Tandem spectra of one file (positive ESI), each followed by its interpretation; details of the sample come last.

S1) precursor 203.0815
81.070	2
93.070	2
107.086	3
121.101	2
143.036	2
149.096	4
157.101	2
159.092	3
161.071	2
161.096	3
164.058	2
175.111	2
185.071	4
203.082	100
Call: Likely formula C11H10N2O2 ([M+H]+, ion C11H11N2O2+). RT = 248 s.
Annotated peaks: 93.070 C7H9+ | 107.086 C8H11+ (C3N2O2 lost) | 159.092 C10H11N2+ (CO2 lost) | 161.071 C9H9N2O+ (C2H2O lost) | 164.058 C8H8N2O2+• | 185.071 C11H9N2O+ (H2O lost) | 203.082 C11H11N2O2+ (precursor)

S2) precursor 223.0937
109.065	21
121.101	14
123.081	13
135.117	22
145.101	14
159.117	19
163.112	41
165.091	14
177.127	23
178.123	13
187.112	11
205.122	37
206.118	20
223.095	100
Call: Likely formula C10H16O4 ([M+Na]+, ion C10H16NaO4+). RT = 261 s.
Annotated peaks: 109.065 C7H9O+ | 123.081 C8H11O+ | 165.091 C10H13O2+ (H3NaO2 lost) | 223.095 C10H16NaO4+ (precursor)

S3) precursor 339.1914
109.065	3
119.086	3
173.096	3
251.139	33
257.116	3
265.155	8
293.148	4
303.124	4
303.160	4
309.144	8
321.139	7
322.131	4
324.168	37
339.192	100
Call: Fragments with one fitting formula: 119.086 C9H11+, 109.065 C7H9O+. No confident formula. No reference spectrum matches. RT = 247 s

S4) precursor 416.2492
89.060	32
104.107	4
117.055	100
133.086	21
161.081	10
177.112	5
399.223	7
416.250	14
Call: [M+NH4]+ of C17H34O10; a weak lead is COC(=O)COCCOCCOCCOCCOCCOCCOCCO or something close to it. Class: Carboxylic acids and derivatives. RT = 259 s.
Chance of each structure for C17H34O10 [M+NH4]+: COC(=O)COCCOCCOCCOCCOCCOCCOCCO 0.38 | something else 0.62
Annotated peaks: 89.060 C4H9O2+ | 117.055 C5H9O3+ | 161.081 C7H13O4+ | 177.112 C8H17O4+ | 399.223 C17H35O10+ (NH3 lost) | 416.250 C17H38NO10+ (precursor)

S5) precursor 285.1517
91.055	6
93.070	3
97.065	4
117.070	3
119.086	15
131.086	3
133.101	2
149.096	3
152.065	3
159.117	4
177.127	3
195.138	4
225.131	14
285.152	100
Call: Tentative composition C15H25O3S+. RT = 240 s.
Annotated peaks: 91.055 C7H7+ | 93.070 C7H9+ | 97.065 C6H9O+ | 117.070 C9H9+ | 119.086 C9H11+ | 131.086 C10H11+ | 149.096 C10H13O+ | 152.065 C9H12S+• | 159.117 C12H15+ | 177.127 C12H17O+ | 195.138 C12H19O2+ (C3H6OS lost) | 225.131 C13H21OS+ (C2H4O2 lost) | 285.152 C15H25O3S+ (precursor)

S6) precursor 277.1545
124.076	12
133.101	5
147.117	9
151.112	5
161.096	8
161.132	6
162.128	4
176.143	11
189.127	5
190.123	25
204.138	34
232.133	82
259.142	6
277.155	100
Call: Likely formula C15H20N2O3 ([M+H]+, ion C15H21N2O3+). RT = 259 s.
Annotated peaks: 124.076 C7H10NO+ | 147.117 C11H15+ | 151.112 C10H15O+ | 161.096 C11H13O+ | 161.132 C12H17+ | 162.128 C11H16N+ | 176.143 C12H18N+ | 189.127 C13H17O+ (C2H4N2O2 lost) | 190.123 C12H16NO+ (C3H5NO2 lost) | 204.138 C13H18NO+ (C2H3NO2 lost) | 232.133 C14H18NO2+ (CH3NO lost) | 277.155 C15H21N2O3+ (precursor)

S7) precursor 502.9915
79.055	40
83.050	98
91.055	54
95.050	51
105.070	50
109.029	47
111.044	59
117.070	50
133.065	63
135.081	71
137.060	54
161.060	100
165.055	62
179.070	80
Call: Fragments with one fitting formula: 135.081 C9H11O+, 117.070 C9H9+, 111.044 C6H7O2+, 109.029 C6H5O2+, 105.070 C8H9+, 95.050 C6H7O+, 91.055 C7H7+, 83.050 C5H7O+, 79.055 C6H7+. No confident formula. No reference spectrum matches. RT = 242 s

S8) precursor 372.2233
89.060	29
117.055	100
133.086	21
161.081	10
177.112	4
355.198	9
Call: [M+NH4]+ of C15H30O9, probably COC(=O)COCCOCCOCCOCCOCCOCCO. Class: Carboxylic acids and derivatives. RT = 243 s.
Chance of each structure for C15H30O9 [M+NH4]+: COC(=O)COCCOCCOCCOCCOCCOCCO 0.73 | O=C(O)CCOCCOCCOCCOCCOCCOCCO 0.05 | something else 0.22
Annotated peaks: 89.060 C4H9O2+ (*CCOCCO) | 117.055 C5H9O3+ | 161.081 C7H13O4+ | 177.112 C8H17O4+ (*CCOCCOCCOCCO) | 355.198 C15H31O9+ (NH3 lost)

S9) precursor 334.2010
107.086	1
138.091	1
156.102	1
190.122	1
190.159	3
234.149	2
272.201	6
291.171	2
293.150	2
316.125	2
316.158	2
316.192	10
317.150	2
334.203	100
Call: Likely formula C19H27NO4 ([M+H]+, ion C19H28NO4+). RT = 245 s.
Annotated peaks: 107.086 C8H11+ | 138.091 C8H12NO+ | 156.102 C8H14NO2+ | 190.122 C12H16NO+ | 190.159 C13H20N+ | 234.149 C14H20NO2+ | 272.201 C18H26NO+ (CH2O3 lost) | 316.192 C19H26NO3+ (H2O lost) | 334.203 C19H28NO4+ (precursor)

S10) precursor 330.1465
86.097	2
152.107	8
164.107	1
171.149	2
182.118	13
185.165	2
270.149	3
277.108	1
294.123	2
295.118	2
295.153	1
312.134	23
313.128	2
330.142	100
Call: Fragments with one fitting formula: 164.107 C10H14NO+, 152.107 C9H14NO+, 86.097 C5H12N+. No confident formula. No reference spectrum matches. RT = 232 s

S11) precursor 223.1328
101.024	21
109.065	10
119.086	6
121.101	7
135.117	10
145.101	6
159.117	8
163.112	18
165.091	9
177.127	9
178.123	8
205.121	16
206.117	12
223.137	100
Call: Precursor loses CH2O2 to 177.127, C2H4O2 to 163.112, CH2O2 + H2O to 159.117. Fragments with one fitting formula: 163.112 C11H15O+, 159.117 C12H15+, 145.101 C11H13+, 135.117 C10H15+, 119.086 C9H11+, 109.065 C7H9O+, 101.024 C4H5O3+. No confident formula. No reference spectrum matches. RT = 261 s

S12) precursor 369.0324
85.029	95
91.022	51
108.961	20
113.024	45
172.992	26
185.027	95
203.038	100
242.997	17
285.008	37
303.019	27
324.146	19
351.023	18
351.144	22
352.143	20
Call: Tentative composition C14H19Cl2O5S+. RT = 256 s.
Annotated peaks: 85.029 C4H5O2+ | 91.022 C3H7OS+ | 108.961 C3H3Cl2+ | 113.024 C5H5O3+ | 172.992 C8H7Cl2+ | 185.027 C8H9O3S+ | 203.038 C8H11O4S+ | 242.997 C11H9Cl2O2+ | 285.008 C13H11Cl2O3+ (CH8O2S lost) | 303.019 C13H13Cl2O4+ (CH6OS lost) | 351.023 C14H17Cl2O4S+ (H2O lost)

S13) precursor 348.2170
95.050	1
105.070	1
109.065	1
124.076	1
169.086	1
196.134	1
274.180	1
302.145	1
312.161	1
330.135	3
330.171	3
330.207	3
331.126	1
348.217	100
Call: Tentative composition C20H30NO4+. RT = 252 s.
Chance of each structure for C20H29NO4 [M+H]+: CON=C1CCC2(CO)C(C1)C(=O)CC1C3CCC(=O)C3(C)CCC12 0.04 | CC12CCC3C(CCC45OC4C(O)=C(C(N)=O)CC35C)C1CCC2O 0.03 | CON=C1CC2C3CCC(=O)C3(C)CCC2C2(C)CC(O)C(=O)CC12 0.03 | something else 0.90
Annotated peaks: 95.050 C6H7O+ | 105.070 C8H9+ | 109.065 C7H9O+ | 124.076 C7H10NO+ | 169.086 C9H13O3+ | 196.134 C11H18NO2+ | 274.180 C17H24NO2+ (C3H6O2 lost) | 330.207 C20H28NO3+ (H2O lost) | 348.217 C20H30NO4+ (precursor)

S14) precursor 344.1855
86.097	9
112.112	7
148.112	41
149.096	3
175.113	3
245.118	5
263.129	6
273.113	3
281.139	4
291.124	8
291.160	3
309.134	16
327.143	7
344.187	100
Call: Tentative composition C20H26NO4+. This scan alone may not settle the call. RT = 255 s.
Annotated peaks: 86.097 C5H12N+ | 112.112 C7H14N+ | 148.112 C10H14N+ | 149.096 C10H13O+ | 175.113 C12H15O+ | 245.118 C15H17O3+ (C5H9NO lost) | 263.129 C15H19O4+ (C5H7N lost) | 273.113 C16H17O4+ (C4H9N lost) | 291.160 C17H23O4+ (C3H3N lost) | 344.187 C20H26NO4+ (precursor)

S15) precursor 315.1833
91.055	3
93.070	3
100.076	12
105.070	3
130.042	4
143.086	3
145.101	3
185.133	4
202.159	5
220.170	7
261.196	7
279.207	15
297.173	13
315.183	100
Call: Precursor loses H2O to 297.173, HCl to 279.207. Fragments with one fitting formula: 145.101 C11H13+, 143.086 C11H11+, 105.070 C8H9+, 100.076 C5H10NO+, 93.070 C7H9+, 91.055 C7H7+. Ranked ion formulas (unconfirmed): C16H28ClN2O2+ 0.17. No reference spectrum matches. RT = 256 s

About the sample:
Source given for the study: environmental samples
Acquired on: Q Exactive
Preparation in this study: Seawater spiked with xenobiotics, stored at pH 2 or pH 7 for 20 h, solid phase extraction on PPL resin, LC-MS on Q Exactive.
Material: seawater extracted on PPL resin
Treatment: xenobiotic mix spike
Storage ph: 7
Time: 20 h
Setting: coastal seawater pier
Dose: 100 ng
Dataset: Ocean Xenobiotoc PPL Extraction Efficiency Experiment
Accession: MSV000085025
